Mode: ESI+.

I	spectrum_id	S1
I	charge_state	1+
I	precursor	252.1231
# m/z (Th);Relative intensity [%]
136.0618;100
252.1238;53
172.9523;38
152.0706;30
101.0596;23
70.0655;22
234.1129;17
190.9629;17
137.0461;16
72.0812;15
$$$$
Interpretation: The ion is C13H18NO4+. This scan alone may not settle the call. It comes off at 0.5 min.

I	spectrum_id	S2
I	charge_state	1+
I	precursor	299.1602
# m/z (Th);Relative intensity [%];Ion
299.1602;100;precursor
70.0655;11;C4H8N+
101.0598;10;C5H9O2+
118.0864;10;C5H12NO2+
281.1496;9;C14H21N2O4+ loss of H2O
181.0970;8;C9H13N2O2+
84.0811;7;C5H10N+
152.0703;7;C8H10NO2+
152.0572;7;C7H8N2O2+•
199.1073;7;C9H15N2O3+
$$$$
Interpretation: The ion is C14H23N2O5+. This scan alone may not settle the call. (p = 0.94). It comes off at 0.5 min.

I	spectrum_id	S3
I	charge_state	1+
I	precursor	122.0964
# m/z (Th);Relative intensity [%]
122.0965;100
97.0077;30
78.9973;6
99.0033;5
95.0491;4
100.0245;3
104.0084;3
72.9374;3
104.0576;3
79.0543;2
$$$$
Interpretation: Best ion formula, uncertain: C8H12N+. This scan alone may not settle the call. It comes off at 0.5 min.

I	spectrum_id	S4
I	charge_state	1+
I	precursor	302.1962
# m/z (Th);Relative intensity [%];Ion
302.1963;100;precursor
202.1075;94;C9H16NO4+
162.0764;25;C6H12NO4+
145.0494;17;C6H9O4+
274.1229;7;
84.0814;7;C5H10N+ tetrahydropyridinium (piperidine type)
130.0865;6;C6H12NO2+
123.1167;5;C9H15+
101.0601;5;C5H9O2+
203.1107;5;
$$$$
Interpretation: [M+H]+ of C15H27NO5, probably CC1(C)CC(O)CC(C)(C)N1CCOC(=O)CCC(=O)O. (p = 0.71). It comes off at 0.5 min.
Possible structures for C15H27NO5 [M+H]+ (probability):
- CC1(C)CC(O)CC(C)(C)N1CCOC(=O)CCC(=O)O: 0.71
- something else: 0.29

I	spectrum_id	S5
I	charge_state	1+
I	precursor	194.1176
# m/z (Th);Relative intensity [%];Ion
194.1177;100;precursor
135.0441;52;C8H7O2+ loss of C3H9N
188.9249;18;
58.0656;15;C3H8N+
170.9146;6;
107.0492;4;C7H7O+ loss of C4H9NO
136.0478;2;
113.9640;2;
131.9741;2;
84.9597;1;
$$$$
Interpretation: Tentatively (4-carboxyphenyl)methyl-trimethylazanium, C[N+](C)(C)Cc1ccc(C(=O)O)cc1 (C11H16NO2, [M]+). Likely class: Benzene and substituted derivatives. (p = 0.67). It comes off at 0.6 min.
Possible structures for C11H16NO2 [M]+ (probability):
- (4-carboxyphenyl)methyl-trimethylazanium, C[N+](C)(C)Cc1ccc(C(=O)O)cc1: 0.67
- (3-carboxyphenyl)methyl-trimethylazanium, C[N+](C)(C)Cc1cccc(C(=O)O)c1: 0.03
- something else: 0.30

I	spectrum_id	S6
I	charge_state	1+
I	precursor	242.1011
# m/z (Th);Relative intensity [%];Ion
242.0998;100;precursor
224.1647;23;
197.1288;18;
86.0965;15;C5H12N+
224.0913;14;
112.0369;11;C3H7NNaO2+
84.0809;10;C5H10N+
84.0445;10;C4H6NO+
83.0606;9;
70.0654;9;C4H8N+
$$$$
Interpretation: The ion is C9H17NNaO5+. (p = 0.96). It comes off at 0.5 min.

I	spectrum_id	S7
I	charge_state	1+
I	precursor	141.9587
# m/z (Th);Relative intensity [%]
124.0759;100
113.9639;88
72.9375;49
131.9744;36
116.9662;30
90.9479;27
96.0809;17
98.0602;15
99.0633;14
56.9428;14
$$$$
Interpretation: Probably not a sample metabolite as such: iron adduct ion, FeC3H4NO2+. (p = 0.90). It comes off at 0.5 min.

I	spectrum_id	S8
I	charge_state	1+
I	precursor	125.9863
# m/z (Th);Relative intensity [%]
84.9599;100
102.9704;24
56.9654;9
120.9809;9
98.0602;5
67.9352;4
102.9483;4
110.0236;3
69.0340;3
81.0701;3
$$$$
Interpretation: Probably not a sample metabolite as such: calcium adduct ion, CaC3H4NO2+. (p = 0.65). It comes off at 0.6 min.

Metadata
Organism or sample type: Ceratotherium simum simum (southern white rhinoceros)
MS platform: Q Exactive
Preparation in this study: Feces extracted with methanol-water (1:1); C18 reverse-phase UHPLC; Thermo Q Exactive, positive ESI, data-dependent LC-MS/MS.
Sample: health: healthy; extract: methanol-water (1:1); latitude and longitude as deposited: 32.88 N, 117.23 W; setting: zoo; method: C18 reverse phase, positive ESI, Q Exactive; sex: female; material: feces
Title: SD Zoo - Rhino fecal samples 2019
MassIVE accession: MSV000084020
